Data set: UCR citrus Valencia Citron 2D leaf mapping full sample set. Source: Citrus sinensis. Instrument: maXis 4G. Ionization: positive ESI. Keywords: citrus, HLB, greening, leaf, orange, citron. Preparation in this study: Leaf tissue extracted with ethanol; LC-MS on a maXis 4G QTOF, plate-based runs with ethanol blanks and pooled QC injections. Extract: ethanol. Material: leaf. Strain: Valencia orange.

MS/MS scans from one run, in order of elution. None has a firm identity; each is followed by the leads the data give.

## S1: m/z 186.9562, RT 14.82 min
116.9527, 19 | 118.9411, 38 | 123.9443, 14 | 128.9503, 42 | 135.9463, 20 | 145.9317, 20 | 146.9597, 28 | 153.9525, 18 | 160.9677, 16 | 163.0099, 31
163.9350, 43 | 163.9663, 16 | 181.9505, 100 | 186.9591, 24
Likely inorganic or metal-containing ion. This scan alone may not settle the call.

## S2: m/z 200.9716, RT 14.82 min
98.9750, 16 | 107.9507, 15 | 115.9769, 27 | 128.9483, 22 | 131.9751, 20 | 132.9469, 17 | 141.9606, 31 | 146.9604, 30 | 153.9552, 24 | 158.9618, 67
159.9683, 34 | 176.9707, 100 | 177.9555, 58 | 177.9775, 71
Ion formula probably C9H3ClNaO2+. This scan alone may not settle the call. Some main peaks are unassigned, so the spectrum may be mixed.

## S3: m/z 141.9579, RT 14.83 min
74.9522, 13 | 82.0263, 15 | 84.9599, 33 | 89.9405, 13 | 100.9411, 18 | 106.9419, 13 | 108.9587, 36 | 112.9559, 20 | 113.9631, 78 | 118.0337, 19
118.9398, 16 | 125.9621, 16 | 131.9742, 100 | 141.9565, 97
Likely inorganic or metal-containing ion. This scan alone may not settle the call.

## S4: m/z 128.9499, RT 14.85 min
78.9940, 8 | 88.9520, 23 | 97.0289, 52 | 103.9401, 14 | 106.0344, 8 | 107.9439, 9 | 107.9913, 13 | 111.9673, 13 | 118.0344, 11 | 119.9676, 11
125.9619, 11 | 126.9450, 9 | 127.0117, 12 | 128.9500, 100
Ion formula probably C2H3Cl2O2+. This scan alone may not settle the call. Some main peaks are unassigned, so the spectrum may be mixed.

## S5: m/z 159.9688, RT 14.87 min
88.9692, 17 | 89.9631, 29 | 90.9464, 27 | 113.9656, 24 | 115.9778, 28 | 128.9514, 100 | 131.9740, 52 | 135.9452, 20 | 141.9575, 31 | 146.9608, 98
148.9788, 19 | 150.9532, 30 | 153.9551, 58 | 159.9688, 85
Likely inorganic or metal-containing ion.

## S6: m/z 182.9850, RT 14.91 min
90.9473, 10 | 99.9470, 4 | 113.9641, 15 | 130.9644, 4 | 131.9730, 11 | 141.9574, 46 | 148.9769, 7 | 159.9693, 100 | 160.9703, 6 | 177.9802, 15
Likely inorganic or metal-containing ion.

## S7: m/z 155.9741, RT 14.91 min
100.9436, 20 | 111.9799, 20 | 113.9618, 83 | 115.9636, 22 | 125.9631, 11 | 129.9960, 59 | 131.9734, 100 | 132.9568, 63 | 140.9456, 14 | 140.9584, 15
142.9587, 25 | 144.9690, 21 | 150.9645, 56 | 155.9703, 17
Likely inorganic or metal-containing ion.

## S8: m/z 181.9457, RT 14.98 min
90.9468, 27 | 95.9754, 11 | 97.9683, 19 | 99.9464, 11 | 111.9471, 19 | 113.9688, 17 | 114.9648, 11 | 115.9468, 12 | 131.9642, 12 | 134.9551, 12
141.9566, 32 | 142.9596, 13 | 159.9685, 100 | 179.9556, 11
Likely inorganic or metal-containing ion. This scan alone may not settle the call.
